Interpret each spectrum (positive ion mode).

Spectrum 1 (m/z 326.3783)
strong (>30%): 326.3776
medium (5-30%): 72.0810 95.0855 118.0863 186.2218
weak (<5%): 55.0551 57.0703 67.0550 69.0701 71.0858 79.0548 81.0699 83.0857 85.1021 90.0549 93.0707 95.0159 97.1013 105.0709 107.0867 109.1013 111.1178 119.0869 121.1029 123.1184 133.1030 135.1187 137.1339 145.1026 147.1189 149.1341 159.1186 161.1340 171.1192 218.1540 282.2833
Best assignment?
Ion formula probably C22H48N+. This scan alone may not settle the call. Elutes at 5.6 min.

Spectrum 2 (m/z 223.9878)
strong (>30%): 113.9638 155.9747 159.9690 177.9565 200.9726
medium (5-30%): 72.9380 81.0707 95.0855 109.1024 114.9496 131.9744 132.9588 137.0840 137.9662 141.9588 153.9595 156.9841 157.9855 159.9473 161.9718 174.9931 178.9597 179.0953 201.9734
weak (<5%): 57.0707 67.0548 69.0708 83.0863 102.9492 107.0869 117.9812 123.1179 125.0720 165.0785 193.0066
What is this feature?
Likely inorganic or metal-containing ion. Estimated probability 0.80. Elutes at 5.6 min.

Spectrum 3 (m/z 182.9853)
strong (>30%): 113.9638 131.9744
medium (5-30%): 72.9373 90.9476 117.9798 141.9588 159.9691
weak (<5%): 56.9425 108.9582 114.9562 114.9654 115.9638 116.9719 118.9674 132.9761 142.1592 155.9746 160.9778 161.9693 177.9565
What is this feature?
Likely inorganic or metal-containing ion. Estimated probability 0.80. Elutes at 5.6 min.

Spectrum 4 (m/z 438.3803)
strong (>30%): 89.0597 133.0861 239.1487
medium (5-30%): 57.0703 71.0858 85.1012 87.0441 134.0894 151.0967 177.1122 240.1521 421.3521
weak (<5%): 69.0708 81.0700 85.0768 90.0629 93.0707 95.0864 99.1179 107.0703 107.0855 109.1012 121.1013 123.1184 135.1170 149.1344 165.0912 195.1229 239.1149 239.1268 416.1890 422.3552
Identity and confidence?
Likely formula C23H48O6 ([M+NH4]+, ion C23H52NO6+). Class: Organooxygen compounds. Estimated probability 0.88. Elutes at 5.6 min.
Assigned peaks: 421.3521 = C23H49O6+ | 239.1487 = C10H23O6+ | 195.1229 = C8H19O5+ | 151.0967 = C6H15O4+ | 109.1012 = C8H13+ | 107.0703 = C4H11O3+ | 95.0864 = C7H11+ | 87.0441 = C4H7O2+ | 85.1012 = C6H13+ | 81.0700 = C6H9+ | 71.0858 = C5H11+ | 57.0703 = C4H9+
Candidates for C23H48O6 [M+NH4]+, with the chance of each: 2-[2-[2-[2-(2-tridecoxyethoxy)ethoxy]ethoxy]ethoxy]ethanol, CCCCCCCCCCCCCOCCOCCOCCOCCOCCO 30% | CCCCCCCCCCCC(C)OCCOCCOCCOCCOCCO (in silico) 7% | other 63%

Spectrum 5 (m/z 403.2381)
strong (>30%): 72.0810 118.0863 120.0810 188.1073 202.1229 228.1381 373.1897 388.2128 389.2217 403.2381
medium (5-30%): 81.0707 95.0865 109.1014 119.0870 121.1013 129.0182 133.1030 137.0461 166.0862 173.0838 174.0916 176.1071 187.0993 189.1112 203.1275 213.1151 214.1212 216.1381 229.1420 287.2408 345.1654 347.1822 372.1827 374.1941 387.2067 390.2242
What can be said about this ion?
Formula candidates: C26H31N2O2+ (86% of fragment height). The first would be C26H30N2O2 as [M+H]+. If C26H31N2O2+: assigned ions: 389.2217 C25H29N2O2+, 387.2067 C25H27N2O2+, 373.1897 C24H25N2O2+, 228.1381 C15H18NO+, 216.1381 C14H18NO+, 202.1229 C13H16NO+, 188.1073 C12H14NO+, 176.1071 C11H14NO+, 174.0916 C11H12NO+, 166.0862 C9H12NO2+, 121.1013 C9H13+, 120.0810 C8H10N+, 118.0863 C5H12NO2+, 109.1014 C8H13+, 95.0865 C7H11+, 81.0707 C6H9+, 72.0810 C4H10N+. Elutes at 5.6 min.

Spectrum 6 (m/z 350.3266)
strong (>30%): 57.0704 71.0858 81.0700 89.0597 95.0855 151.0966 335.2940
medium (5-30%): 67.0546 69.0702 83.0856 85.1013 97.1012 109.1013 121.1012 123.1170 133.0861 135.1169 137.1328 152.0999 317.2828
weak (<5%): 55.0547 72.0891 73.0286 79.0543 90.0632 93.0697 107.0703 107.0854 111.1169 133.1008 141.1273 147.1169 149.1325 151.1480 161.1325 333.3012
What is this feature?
[M+NH4]+ of C19H40O4; a weak lead is 2-[2-(2-tridecoxyethoxy)ethoxy]ethanol, CCCCCCCCCCCCCOCCOCCOCCO or something close to it. Estimated probability 0.51. Elutes at 5.6 min.
Assigned peaks: 333.3012 = C19H41O4+ | 161.1325 = C12H17+ | 151.0966 = C6H15O4+ | 141.1273 = C9H17O+ | 137.1328 = C10H17+ | 135.1169 = C10H15+ | 123.1170 = C9H15+ | 121.1012 = C9H13+ | 109.1013 = C8H13+ | 107.0854 = C8H11+ | 107.0703 = C4H11O3+ | 97.1012 = C7H13+ | 95.0855 = C7H11+ | 93.0697 = C7H9+ | 85.1013 = C6H13+ | 83.0856 = C6H11+ | 81.0700 = C6H9+ | 71.0858 = C5H11+ | 69.0702 = C5H9+ | 67.0546 = C5H7+ | 57.0704 = C4H9+
Candidates for C19H40O4 [M+NH4]+, with the chance of each: 2-[2-(2-tridecoxyethoxy)ethoxy]ethanol, CCCCCCCCCCCCCOCCOCCOCCO 38% | 2-[2-(2-tridecan-2-yloxyethoxy)ethoxy]ethanol, CCCCCCCCCCCC(C)OCCOCCOCCO 5% | 2-[2-[2-(11-methyldodecoxy)ethoxy]ethoxy]ethanol, CC(C)CCCCCCCCCCOCCOCCOCCO 4% | other 53%

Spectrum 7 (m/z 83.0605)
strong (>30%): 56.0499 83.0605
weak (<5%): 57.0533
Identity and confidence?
Likely formula C4H6N2 ([M+H]+, ion C4H7N2+). Estimated probability 0.95. Elutes at 5.6 min.
Assigned peaks: 83.0605 = C4H7N2+ precursor | 56.0499 = C3H6N+
Candidates for C4H6N2 [M+H]+, with the chance of each: Fomepizole, Cc1cn[nH]c1 39% | 4-methylimidazole, Cc1cnc[nH]1 9% | other 52%

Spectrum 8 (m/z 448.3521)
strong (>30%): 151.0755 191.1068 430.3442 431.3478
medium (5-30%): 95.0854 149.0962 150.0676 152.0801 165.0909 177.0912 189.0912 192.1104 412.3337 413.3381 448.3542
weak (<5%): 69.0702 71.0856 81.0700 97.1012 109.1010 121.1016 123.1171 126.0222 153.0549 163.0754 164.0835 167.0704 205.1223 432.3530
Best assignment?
Ion formula probably C28H47O4+. What was isolated is the M+1 isotope of that ion. Estimated probability 0.63. Elutes at 5.6 min.

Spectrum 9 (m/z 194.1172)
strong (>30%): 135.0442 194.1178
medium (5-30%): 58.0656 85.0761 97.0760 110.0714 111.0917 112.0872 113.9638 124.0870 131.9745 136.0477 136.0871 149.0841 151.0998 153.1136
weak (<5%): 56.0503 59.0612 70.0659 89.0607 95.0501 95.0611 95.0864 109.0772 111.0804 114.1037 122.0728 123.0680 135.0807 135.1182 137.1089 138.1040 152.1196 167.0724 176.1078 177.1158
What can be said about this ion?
Likely formula C11H15NO2 ([M+H]+, ion C11H16NO2+). Elutes at 5.7 min.

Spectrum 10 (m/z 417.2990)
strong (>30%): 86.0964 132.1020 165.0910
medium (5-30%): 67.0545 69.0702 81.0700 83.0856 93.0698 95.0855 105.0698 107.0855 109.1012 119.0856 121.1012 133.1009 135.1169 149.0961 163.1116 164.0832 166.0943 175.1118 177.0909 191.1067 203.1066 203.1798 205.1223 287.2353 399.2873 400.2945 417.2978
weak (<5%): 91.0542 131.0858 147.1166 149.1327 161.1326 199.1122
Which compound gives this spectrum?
Formula candidates: C21H41N2O6+ (100% of fragment height). Losses from the precursor: H2O to 399.2873. Fragments with one fitting formula: 135.1169 C10H15+, 133.1009 C10H13+, 121.1012 C9H13+, 119.0856 C9H11+, 109.1012 C8H13+, 107.0855 C8H11+, 105.0698 C8H9+, 95.0855 C7H11+, 93.0698 C7H9+, 86.0964 C5H12N+, 83.0856 C6H11+, 81.0700 C6H9+, 69.0702 C5H9+, 67.0545 C5H7+. Commonly read as 86.0964 (leucine or isoleucine immonium), though other structures fit. Elutes at 5.7 min.

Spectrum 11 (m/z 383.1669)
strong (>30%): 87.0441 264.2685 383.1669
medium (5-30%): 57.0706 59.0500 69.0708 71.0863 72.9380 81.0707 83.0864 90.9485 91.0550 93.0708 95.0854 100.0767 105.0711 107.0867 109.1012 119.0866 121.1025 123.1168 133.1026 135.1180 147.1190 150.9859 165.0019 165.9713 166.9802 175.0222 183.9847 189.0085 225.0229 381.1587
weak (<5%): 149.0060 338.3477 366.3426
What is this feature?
Probably not a sample metabolite as such: iron adduct ion, FeC14H35N2O4S+. This scan alone may not settle the call. Estimated probability 0.75. Elutes at 5.7 min.

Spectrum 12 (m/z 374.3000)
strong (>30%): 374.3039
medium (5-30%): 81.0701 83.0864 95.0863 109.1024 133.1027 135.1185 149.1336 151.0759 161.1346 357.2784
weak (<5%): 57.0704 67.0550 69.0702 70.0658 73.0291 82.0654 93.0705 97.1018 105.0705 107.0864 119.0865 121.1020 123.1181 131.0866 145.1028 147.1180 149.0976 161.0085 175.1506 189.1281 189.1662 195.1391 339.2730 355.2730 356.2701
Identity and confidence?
Fragments with one fitting formula: 149.1336 C11H17+, 147.1180 C11H15+, 131.0866 C10H11+, 123.1181 C9H15+, 121.1020 C9H13+, 119.0865 C9H11+, 109.1024 C8H13+, 107.0864 C8H11+, 105.0705 C8H9+, 97.1018 C7H13+, 95.0863 C7H11+, 93.0705 C7H9+, 83.0864 C6H11+, 82.0654 C5H8N+, 81.0701 C6H9+, 73.0291 C3H5O2+, 70.0658 C4H8N+, 69.0702 C5H9+, 67.0550 C5H7+, 57.0704 C4H9+. Commonly read as 70.0658 (proline immonium), though other structures fit. Elutes at 5.7 min.

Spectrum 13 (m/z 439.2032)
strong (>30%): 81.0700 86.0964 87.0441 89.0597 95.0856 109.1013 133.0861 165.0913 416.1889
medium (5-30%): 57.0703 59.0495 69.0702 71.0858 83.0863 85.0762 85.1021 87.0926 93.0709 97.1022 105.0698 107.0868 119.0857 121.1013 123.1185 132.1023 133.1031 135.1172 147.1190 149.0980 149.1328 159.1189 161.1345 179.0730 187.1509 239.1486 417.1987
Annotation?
Fragments with one fitting formula: 149.1328 C11H17+, 135.1172 C10H15+, 121.1013 C9H13+, 119.0857 C9H11+, 109.1013 C8H13+, 107.0868 C8H11+, 105.0698 C8H9+, 97.1022 C7H13+, 95.0856 C7H11+, 93.0709 C7H9+, 89.0597 C4H9O2+, 87.0926 C4H11N2+, 87.0441 C4H7O2+, 86.0964 C5H12N+, 85.1021 C6H13+, 85.0762 C4H9N2+, 83.0863 C6H11+, 81.0700 C6H9+, 71.0858 C5H11+, 69.0702 C5H9+, 59.0495 C3H7O+, 57.0703 C4H9+. Commonly read as 89.0597 (polyethylene glycol unit), 86.0964 (leucine or isoleucine immonium), though other structures fit. Elutes at 5.7 min.

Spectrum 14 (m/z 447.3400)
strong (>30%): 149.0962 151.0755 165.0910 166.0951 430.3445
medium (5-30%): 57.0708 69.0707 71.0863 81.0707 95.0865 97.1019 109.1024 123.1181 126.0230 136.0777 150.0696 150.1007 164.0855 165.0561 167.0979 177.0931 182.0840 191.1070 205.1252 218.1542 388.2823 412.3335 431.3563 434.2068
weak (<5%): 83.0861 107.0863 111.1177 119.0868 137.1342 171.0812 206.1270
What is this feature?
Fragments with one fitting formula: 123.1181 C9H15+, 109.1024 C8H13+, 97.1019 C7H13+, 95.0865 C7H11+, 81.0707 C6H9+, 71.0863 C5H11+, 69.0707 C5H9+, 57.0708 C4H9+. Elutes at 5.7 min.

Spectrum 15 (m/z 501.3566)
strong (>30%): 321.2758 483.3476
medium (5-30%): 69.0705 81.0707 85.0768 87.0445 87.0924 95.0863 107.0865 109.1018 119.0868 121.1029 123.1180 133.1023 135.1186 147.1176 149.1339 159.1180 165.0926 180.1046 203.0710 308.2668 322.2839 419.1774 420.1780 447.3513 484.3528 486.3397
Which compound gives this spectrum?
Losses from the precursor: H2O to 483.3476. Fragments with one fitting formula: 159.1180 C12H15+, 147.1176 C11H15+, 133.1023 C10H13+, 123.1180 C9H15+, 119.0868 C9H11+, 109.1018 C8H13+, 107.0865 C8H11+, 95.0863 C7H11+, 87.0924 C4H11N2+, 87.0445 C4H7O2+, 85.0768 C4H9N2+, 81.0707 C6H9+, 69.0705 C5H9+. Elutes at 5.7 min.

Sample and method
Species: Mus musculus
MS platform: Q Exactive
Method: RPLC positive mode Q Exactive
Genotype: Ldlr knockout
Time: age 10.5 weeks
Medium: high-fat diet
Treatment: air (control)
Material: feces
Health: healthy
Title: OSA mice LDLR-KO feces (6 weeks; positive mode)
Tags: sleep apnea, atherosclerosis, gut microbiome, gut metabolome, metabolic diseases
